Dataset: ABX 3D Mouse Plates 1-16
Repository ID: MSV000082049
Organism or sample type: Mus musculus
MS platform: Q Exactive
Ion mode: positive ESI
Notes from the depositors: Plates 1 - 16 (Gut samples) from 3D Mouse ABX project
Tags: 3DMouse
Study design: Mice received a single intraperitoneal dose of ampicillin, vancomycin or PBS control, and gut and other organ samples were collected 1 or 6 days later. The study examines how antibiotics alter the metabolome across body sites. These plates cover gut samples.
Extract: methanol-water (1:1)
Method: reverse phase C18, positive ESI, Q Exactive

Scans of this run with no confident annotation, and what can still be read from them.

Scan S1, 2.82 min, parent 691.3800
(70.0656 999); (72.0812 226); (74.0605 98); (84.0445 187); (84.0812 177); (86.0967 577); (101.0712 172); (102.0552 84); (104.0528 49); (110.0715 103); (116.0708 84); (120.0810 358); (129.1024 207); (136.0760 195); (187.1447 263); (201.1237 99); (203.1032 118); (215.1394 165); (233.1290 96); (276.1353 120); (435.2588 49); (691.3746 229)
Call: Low-mass fragments fit 136.0760 C8H10NO+, 120.0810 C8H10N+, 116.0708 C5H10NO2+, 110.0715 C5H8N3+, 102.0552 C4H8NO2+, 101.0712 C4H9N2O+, 86.0967 C5H12N+, 84.0812 C5H10N+, 84.0445 C4H6NO+, 74.0605 C3H8NO+, 72.0812 C4H10N+, 70.0656 C4H8N+. Candidate ion formulas, none certain: C36H55N2O11+ (96% of fragment height).

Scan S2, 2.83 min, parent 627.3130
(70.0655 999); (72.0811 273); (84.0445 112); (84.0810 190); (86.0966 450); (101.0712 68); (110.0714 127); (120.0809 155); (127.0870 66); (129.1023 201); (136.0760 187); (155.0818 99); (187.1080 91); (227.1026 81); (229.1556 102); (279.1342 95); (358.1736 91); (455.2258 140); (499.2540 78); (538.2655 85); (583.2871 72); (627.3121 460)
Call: Ion C29H44N6NaO8+, likely [M+Na]+ of C29H44N6O8; structure open. This ion alone may not settle the call. Confidence 0.72.
Assigned peaks: 70.0655: C4H8N+ | 72.0811: C4H10N+ | 84.0445: C4H6NO+ | 84.0810: C5H10N+ | 86.0966: C5H12N+ | 101.0712: C4H9N2O+ | 110.0714: C5H8N3+ | 120.0809: C8H10N+ | 127.0870: C6H11N2O+ | 136.0760: C8H10NO+ | 155.0818: C7H11N2O2+ | 187.1080: C8H15N2O3+ | 229.1556: C11H21N2O3+ | 627.3121: C29H44N6NaO8+ precursor

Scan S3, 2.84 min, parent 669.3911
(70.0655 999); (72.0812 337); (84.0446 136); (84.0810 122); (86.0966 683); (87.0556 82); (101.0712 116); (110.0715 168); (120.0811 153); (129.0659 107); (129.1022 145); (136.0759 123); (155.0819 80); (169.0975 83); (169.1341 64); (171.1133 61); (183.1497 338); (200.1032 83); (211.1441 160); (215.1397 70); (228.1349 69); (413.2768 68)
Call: Low-mass fragments fit 171.1133 C8H15N2O2+, 169.1341 C9H17N2O+, 169.0975 C8H13N2O2+, 155.0819 C7H11N2O2+, 136.0759 C8H10NO+, 129.0659 C5H9N2O2+, 120.0811 C8H10N+, 110.0715 C5H8N3+, 101.0712 C4H9N2O+, 87.0556 C3H7N2O+, 86.0966 C5H12N+, 84.0810 C5H10N+, 84.0446 C4H6NO+, 72.0812 C4H10N+, 70.0655 C4H8N+.

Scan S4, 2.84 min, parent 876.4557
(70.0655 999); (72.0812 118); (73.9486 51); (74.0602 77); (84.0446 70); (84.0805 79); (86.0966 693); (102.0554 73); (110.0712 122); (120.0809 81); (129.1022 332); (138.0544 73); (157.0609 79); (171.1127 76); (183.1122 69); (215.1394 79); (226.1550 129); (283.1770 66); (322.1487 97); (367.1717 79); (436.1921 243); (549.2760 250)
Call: Ion C37H63N11NaO12+, likely [M+Na]+ of C37H63N11O12; structure open. This ion alone may not settle the call. Confidence 0.83.
Assigned peaks: 70.0655: C4H8N+ | 72.0812: C4H10N+ | 74.0602: C3H8NO+ | 84.0446: C4H6NO+ | 84.0805: C5H10N+ | 86.0966: C5H12N+ | 102.0554: C4H8NO2+ | 110.0712: C5H8N3+ | 120.0809: C8H10N+ | 138.0544: C7H8NO2+ | 157.0609: C6H9N2O3+ | 171.1127: C8H15N2O2+ | 183.1122: C9H15N2O2+ | 215.1394: C10H19N2O3+ | 226.1550: C11H20N3O2+ | 283.1770: C13H23N4O3+

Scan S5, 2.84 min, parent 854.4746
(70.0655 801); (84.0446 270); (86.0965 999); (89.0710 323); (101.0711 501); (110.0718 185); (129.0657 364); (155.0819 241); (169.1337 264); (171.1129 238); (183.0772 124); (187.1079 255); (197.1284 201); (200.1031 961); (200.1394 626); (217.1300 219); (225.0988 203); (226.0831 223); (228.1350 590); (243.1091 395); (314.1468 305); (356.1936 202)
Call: Ion C37H64N11O12+, likely [M+H]+ of C37H63N11O12; structure open. Confidence 0.89.
Assigned peaks: 70.0655: C4H8N+ | 84.0446: C4H6NO+ | 86.0965: C5H12N+ | 89.0710: C3H9N2O+ | 101.0711: C4H9N2O+ | 110.0718: C5H8N3+ | 129.0657: C5H9N2O2+ | 155.0819: C7H11N2O2+ | 169.1337: C9H17N2O+ | 171.1129: C8H15N2O2+ | 183.0772: C8H11N2O3+ | 187.1079: C8H15N2O3+ | 197.1284: C10H17N2O2+ | 200.1031: C8H14N3O3+ | 200.1394: C9H18N3O2+ | 217.1300: C8H17N4O3+ | 225.0988: C9H13N4O3+ | 228.1350: C10H18N3O3+ | 243.1091: C9H15N4O4+

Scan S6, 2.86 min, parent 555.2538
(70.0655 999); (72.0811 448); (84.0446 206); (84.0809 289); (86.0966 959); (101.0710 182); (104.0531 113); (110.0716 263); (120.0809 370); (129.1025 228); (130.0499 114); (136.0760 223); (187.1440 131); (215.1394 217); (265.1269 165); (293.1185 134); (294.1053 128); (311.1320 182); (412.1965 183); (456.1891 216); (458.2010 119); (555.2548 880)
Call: Low-mass fragments fit 136.0760 C8H10NO+, 130.0499 C5H8NO3+, 120.0809 C8H10N+, 110.0716 C5H8N3+, 101.0710 C4H9N2O+, 86.0966 C5H12N+, 84.0809 C5H10N+, 84.0446 C4H6NO+, 72.0811 C4H10N+, 70.0655 C4H8N+.

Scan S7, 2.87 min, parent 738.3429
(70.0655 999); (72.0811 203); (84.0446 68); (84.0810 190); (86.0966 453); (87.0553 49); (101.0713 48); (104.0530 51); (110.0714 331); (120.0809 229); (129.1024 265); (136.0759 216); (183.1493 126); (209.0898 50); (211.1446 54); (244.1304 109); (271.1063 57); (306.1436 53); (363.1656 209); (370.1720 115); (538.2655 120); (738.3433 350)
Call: Best ion formula, uncertain: C34H49N7NaO10+. This ion alone may not settle the call. Confidence 0.84.
Assigned peaks: 70.0655: C4H8N+ | 72.0811: C4H10N+ | 84.0446: C4H6NO+ | 84.0810: C5H10N+ | 86.0966: C5H12N+ | 87.0553: C3H7N2O+ | 101.0713: C4H9N2O+ | 110.0714: C5H8N3+ | 120.0809: C8H10N+ | 136.0759: C8H10NO+ | 183.1493: C10H19N2O+ | 209.0898: C8H14N2NaO3+ | 211.1446: C11H19N2O2+ | 271.1063: C13H16N2NaO3+ | 738.3433: C34H49N7NaO10+ precursor

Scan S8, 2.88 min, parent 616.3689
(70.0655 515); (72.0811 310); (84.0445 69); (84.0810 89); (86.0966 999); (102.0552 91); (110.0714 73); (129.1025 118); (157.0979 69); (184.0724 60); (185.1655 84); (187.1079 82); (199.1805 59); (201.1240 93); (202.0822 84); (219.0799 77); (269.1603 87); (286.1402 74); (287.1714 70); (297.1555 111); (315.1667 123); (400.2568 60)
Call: Best ion formula, uncertain: C27H50N7O9+. This ion alone may not settle the call. Confidence 0.65.
Assigned peaks: 70.0655: C4H8N+ | 72.0811: C4H10N+ | 84.0445: C4H6NO+ | 84.0810: C5H10N+ | 86.0966: C5H12N+ | 102.0552: C4H8NO2+ | 110.0714: C5H8N3+ | 157.0979: C7H13N2O2+ | 184.0724: C7H10N3O3+ | 185.1655: C10H21N2O+ | 187.1079: C8H15N2O3+ | 199.1805: C11H23N2O+ | 201.1240: C9H17N2O3+ | 202.0822: C7H12N3O4+ | 219.0799: C16H11O+ | 286.1402: C12H20N3O5+ | 287.1714: C12H23N4O4+ | 400.2568: C18H34N5O5+

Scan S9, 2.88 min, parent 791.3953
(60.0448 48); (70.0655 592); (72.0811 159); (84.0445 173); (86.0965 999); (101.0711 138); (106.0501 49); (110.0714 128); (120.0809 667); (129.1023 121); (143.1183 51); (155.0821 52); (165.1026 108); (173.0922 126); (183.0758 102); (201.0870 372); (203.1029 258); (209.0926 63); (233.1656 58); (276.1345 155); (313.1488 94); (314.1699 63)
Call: Best ion formula, uncertain: C36H55N8O12+. This scan alone may not settle the call. Confidence 0.60.
Assigned peaks: 60.0448: C2H6NO+ | 70.0655: C4H8N+ | 72.0811: C4H10N+ | 84.0445: C4H6NO+ | 86.0965: C5H12N+ | 101.0711: C4H9N2O+ | 106.0501: C3H8NO3+ | 110.0714: C5H8N3+ | 120.0809: C8H10N+ | 143.1183: C7H15N2O+ | 155.0821: C7H11N2O2+ | 165.1026: C9H13N2O+ | 173.0922: C7H13N2O3+ | 183.0758: C8H11N2O3+ | 201.0870: C8H13N2O4+ | 203.1029: C8H15N2O4+ | 209.0926: C10H13N2O3+ | 233.1656: C14H21N2O+ | 276.1345: C14H18N3O3+ | 313.1488: C12H25O9+

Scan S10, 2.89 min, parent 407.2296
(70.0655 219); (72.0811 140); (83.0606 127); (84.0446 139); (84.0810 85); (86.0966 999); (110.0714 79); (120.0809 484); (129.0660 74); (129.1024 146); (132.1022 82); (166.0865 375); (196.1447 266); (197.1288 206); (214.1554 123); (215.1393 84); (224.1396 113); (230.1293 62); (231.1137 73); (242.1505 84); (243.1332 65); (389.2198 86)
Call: Tentatively Gln-Leu-Phe, CC(C)CC(NC(=O)C(N)CCC(N)=O)C(=O)NC(Cc1ccccc1)C(=O)O or a related isomer (C20H30N4O5, [M+H]+). Class: Polypeptides. Confidence 0.52.
Assigned peaks: 70.0655: C4H8N+ | 72.0811: C4H10N+ | 83.0606: C4H7N2+ | 84.0446: C4H6NO+ | 84.0810: C5H10N+ | 86.0966: C5H12N+ | 110.0714: C5H8N3+ | 120.0809: C8H10N+ | 129.0660: C5H9N2O2+ | 132.1022: C6H14NO2+ | 166.0865: C9H12NO2+ | 196.1447: C10H18N3O+ | 197.1288: C10H17N2O2+ | 214.1554: C10H20N3O2+ | 215.1393: C10H19N2O3+ | 224.1396: C11H18N3O2+ | 230.1293: C13H16N3O+ | 231.1137: C13H15N2O2+ | 242.1505: C11H20N3O3+ | 389.2198: C20H29N4O4+ loss of H2O

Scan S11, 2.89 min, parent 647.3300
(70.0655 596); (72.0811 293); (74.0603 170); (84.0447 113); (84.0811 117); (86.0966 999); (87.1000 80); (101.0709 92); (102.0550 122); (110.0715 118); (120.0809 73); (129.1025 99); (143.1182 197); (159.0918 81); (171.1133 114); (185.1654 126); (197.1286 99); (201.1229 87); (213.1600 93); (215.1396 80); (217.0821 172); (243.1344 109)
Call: Low-mass fragments fit 171.1133 C8H15N2O2+, 159.0918 C10H11N2+, 143.1182 C7H15N2O+, 120.0809 C8H10N+, 110.0715 C5H8N3+, 102.0550 C4H8NO2+, 101.0709 C4H9N2O+, 86.0966 C5H12N+, 84.0811 C5H10N+, 84.0447 C4H6NO+, 74.0603 C3H8NO+, 72.0811 C4H10N+, 70.0655 C4H8N+.

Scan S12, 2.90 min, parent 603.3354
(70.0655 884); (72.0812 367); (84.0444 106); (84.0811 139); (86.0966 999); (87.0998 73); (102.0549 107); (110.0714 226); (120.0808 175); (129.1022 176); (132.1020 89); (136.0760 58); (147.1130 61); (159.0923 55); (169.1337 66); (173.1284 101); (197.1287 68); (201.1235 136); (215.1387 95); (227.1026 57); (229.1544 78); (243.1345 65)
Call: Best ion formula, uncertain: C26H47N6O10+. This ion alone may not settle the call. Confidence 0.70.
Assigned peaks: 70.0655: C4H8N+ | 72.0812: C4H10N+ | 84.0444: C4H6NO+ | 84.0811: C5H10N+ | 86.0966: C5H12N+ | 102.0549: C4H8NO2+ | 110.0714: C5H8N3+ | 120.0808: C8H10N+ | 132.1020: C6H14NO2+ | 136.0760: C8H10NO+ | 147.1130: C6H15N2O2+ | 159.0923: C10H11N2+ | 169.1337: C9H17N2O+ | 173.1284: C8H17N2O2+ | 197.1287: C10H17N2O2+ | 201.1235: C9H17N2O3+ | 215.1387: C10H19N2O3+ | 227.1026: C10H15N2O4+ | 229.1544: C11H21N2O3+ | 243.1345: C11H19N2O4+

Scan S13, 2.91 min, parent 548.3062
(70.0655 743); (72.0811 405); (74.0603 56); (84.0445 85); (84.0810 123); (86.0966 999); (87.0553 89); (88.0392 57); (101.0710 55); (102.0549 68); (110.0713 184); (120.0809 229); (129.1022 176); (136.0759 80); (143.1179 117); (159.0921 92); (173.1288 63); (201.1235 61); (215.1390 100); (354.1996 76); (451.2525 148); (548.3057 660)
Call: Ion C25H43N5NaO7+, likely [M+Na]+ of C25H43N5O7; structure open. Class: Polypeptides. This ion alone may not settle the call. Confidence 0.82.
Assigned peaks: 70.0655: C4H8N+ | 72.0811: C4H10N+ | 74.0603: C3H8NO+ | 84.0445: C4H6NO+ | 84.0810: C5H10N+ | 86.0966: C5H12N+ | 87.0553: C3H7N2O+ | 88.0392: C3H6NO2+ | 101.0710: C4H9N2O+ | 102.0549: C4H8NO2+ | 110.0713: C5H8N3+ | 120.0809: C8H10N+ | 136.0759: C8H10NO+ | 143.1179: C7H15N2O+ | 159.0921: C10H11N2+ | 173.1288: C8H17N2O2+ | 201.1235: C9H17N2O3+ | 215.1390: C10H19N2O3+ | 451.2525: C20H36N4NaO6+ loss of C5H7NO | 548.3057: C25H43N5NaO7+ precursor

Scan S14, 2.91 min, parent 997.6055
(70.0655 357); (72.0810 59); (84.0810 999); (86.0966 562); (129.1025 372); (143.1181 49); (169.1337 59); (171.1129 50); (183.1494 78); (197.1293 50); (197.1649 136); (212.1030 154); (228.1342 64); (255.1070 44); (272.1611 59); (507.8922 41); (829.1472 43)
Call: Best ion formula, uncertain: C45H81N12O13+. Confidence 0.57.
Assigned peaks: 70.0655: C4H8N+ | 72.0810: C4H10N+ | 84.0810: C5H10N+ | 86.0966: C5H12N+ | 143.1181: C7H15N2O+ | 169.1337: C9H17N2O+ | 171.1129: C8H15N2O2+ | 183.1494: C10H19N2O+ | 197.1293: C10H17N2O2+ | 197.1649: C11H21N2O+ | 212.1030: C9H14N3O3+ | 228.1342: C10H18N3O3+

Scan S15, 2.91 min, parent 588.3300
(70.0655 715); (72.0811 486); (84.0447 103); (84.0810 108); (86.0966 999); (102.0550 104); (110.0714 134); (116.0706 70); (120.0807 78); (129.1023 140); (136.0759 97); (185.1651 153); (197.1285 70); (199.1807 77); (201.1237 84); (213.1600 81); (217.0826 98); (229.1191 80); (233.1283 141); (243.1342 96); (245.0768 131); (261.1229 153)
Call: Low-mass fragments fit 136.0759 C8H10NO+, 120.0807 C8H10N+, 116.0706 C5H10NO2+, 110.0714 C5H8N3+, 102.0550 C4H8NO2+, 86.0966 C5H12N+, 84.0810 C5H10N+, 84.0447 C4H6NO+, 72.0811 C4H10N+, 70.0655 C4H8N+.

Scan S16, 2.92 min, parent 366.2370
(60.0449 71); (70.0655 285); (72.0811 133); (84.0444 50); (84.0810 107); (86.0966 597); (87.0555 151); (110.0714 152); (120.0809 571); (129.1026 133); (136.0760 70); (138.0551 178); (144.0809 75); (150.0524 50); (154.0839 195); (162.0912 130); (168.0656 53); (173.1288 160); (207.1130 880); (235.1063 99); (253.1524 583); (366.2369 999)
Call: Ion C17H33N3NaO4+, likely [M+Na]+ of C17H33N3O4; structure open. Confidence 0.77.
Assigned peaks: 60.0449: C2H6NO+ | 70.0655: C4H8N+ | 72.0811: C4H10N+ | 84.0444: C4H6NO+ | 84.0810: C5H10N+ | 86.0966: C5H12N+ | 87.0555: C3H7N2O+ | 110.0714: C5H8N3+ | 120.0809: C8H10N+ | 136.0760: C8H10NO+ | 138.0551: C7H8NO2+ | 144.0809: C10H10N+ | 150.0524: C6H9NNaO2+ | 154.0839: C6H13NNaO2+ | 162.0912: C10H12NO+ | 168.0656: C8H10NO3+ | 173.1288: C8H17N2O2+ | 235.1063: C10H16N2NaO3+ | 253.1524: C11H22N2NaO3+ | 366.2369: C17H33N3NaO4+ precursor

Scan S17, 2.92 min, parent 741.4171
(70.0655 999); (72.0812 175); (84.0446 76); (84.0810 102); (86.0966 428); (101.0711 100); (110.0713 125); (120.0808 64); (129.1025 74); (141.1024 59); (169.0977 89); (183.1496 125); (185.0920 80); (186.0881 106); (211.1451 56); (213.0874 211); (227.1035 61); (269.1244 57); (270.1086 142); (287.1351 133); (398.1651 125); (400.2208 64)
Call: Best ion formula, uncertain: C33H57N8O11+. This scan alone may not settle the call. Confidence 0.64.
Assigned peaks: 70.0655: C4H8N+ | 72.0812: C4H10N+ | 84.0446: C4H6NO+ | 84.0810: C5H10N+ | 86.0966: C5H12N+ | 101.0711: C4H9N2O+ | 110.0713: C5H8N3+ | 120.0808: C8H10N+ | 141.1024: C7H13N2O+ | 169.0977: C8H13N2O2+ | 183.1496: C10H19N2O+ | 185.0920: C8H13N2O3+ | 186.0881: C7H12N3O3+ | 211.1451: C11H19N2O2+ | 213.0874: C9H13N2O4+ | 270.1086: C11H16N3O5+

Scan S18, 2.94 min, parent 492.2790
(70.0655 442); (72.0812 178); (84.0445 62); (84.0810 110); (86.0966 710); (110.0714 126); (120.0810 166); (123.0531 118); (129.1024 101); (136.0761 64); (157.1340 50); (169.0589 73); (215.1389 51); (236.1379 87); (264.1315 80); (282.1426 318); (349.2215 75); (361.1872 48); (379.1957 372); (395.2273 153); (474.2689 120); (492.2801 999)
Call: Neutral losses: H2O to 474.2689. Low-mass fragments fit 157.1340 C8H17N2O+, 136.0761 C8H10NO+, 120.0810 C8H10N+, 110.0714 C5H8N3+, 86.0966 C5H12N+, 84.0810 C5H10N+, 84.0445 C4H6NO+, 72.0812 C4H10N+, 70.0655 C4H8N+.

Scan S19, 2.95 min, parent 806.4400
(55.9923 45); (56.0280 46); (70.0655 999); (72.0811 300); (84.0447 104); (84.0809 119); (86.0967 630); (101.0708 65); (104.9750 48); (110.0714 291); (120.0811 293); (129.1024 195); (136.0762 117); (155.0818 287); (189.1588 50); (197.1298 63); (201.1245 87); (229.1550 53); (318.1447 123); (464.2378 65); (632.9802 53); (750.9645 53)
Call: Low-mass fragments fit 155.0818 C7H11N2O2+, 136.0762 C8H10NO+, 120.0811 C8H10N+, 110.0714 C5H8N3+, 101.0708 C4H9N2O+, 86.0967 C5H12N+, 84.0809 C5H10N+, 84.0447 C4H6NO+, 72.0811 C4H10N+, 70.0655 C4H8N+.

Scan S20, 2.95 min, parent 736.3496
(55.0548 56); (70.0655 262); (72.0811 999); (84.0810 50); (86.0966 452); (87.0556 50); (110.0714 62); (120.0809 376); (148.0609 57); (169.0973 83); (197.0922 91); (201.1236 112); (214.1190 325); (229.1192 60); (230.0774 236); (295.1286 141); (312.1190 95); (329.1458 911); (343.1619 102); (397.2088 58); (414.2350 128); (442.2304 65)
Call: Ion C33H50N7O12+, likely [M+H]+ of C33H49N7O12; structure open. Confidence 0.72.
Assigned peaks: 55.0548: C4H7+ | 70.0655: C4H8N+ | 72.0811: C4H10N+ | 84.0810: C5H10N+ | 86.0966: C5H12N+ | 87.0556: C3H7N2O+ | 110.0714: C5H8N3+ | 120.0809: C8H10N+ | 148.0609: C5H10NO4+ | 169.0973: C8H13N2O2+ | 197.0922: C9H13N2O3+ | 201.1236: C9H17N2O3+ | 214.1190: C9H16N3O3+ | 230.0774: C8H12N3O5+ | 295.1286: C14H19N2O5+ | 312.1190: C13H18N3O6+ | 343.1619: C14H23N4O6+
Ranked candidates for C33H49N7O12 [M+H]+: 0.10 CCC(C)C(NC(=O)C(CC(=O)O)NC(=O)C(CC(N)=O)NC(=O)C(N)C(C)C)C(=O)NC(Cc1ccccc1)C(=O)NC(CCC(=O)O)C(=O)O (in silico) | 0.90 not listed

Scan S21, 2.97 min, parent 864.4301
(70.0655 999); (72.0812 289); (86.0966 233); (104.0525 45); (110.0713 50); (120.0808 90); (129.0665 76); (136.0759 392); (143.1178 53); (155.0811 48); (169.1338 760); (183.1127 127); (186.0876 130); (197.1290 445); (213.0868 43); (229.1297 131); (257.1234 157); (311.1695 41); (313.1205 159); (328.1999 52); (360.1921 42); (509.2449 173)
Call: Low-mass fragments fit 169.1338 C9H17N2O+, 143.1178 C7H15N2O+, 136.0759 C8H10NO+, 129.0665 C5H9N2O2+, 120.0808 C8H10N+, 110.0713 C5H8N3+, 86.0966 C5H12N+, 72.0812 C4H10N+, 70.0655 C4H8N+.

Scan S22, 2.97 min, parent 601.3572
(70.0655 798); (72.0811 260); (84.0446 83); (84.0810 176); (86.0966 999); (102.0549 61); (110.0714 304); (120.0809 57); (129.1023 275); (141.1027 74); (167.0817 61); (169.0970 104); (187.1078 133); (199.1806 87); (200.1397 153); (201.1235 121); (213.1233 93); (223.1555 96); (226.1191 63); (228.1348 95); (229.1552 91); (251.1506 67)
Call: Low-mass fragments fit 167.0817 C8H11N2O2+, 141.1027 C7H13N2O+, 120.0809 C8H10N+, 110.0714 C5H8N3+, 102.0549 C4H8NO2+, 86.0966 C5H12N+, 84.0810 C5H10N+, 84.0446 C4H6NO+, 72.0811 C4H10N+, 70.0655 C4H8N+. Candidate ion formulas, none certain: C27H49N6O9+ (100% of fragment height).
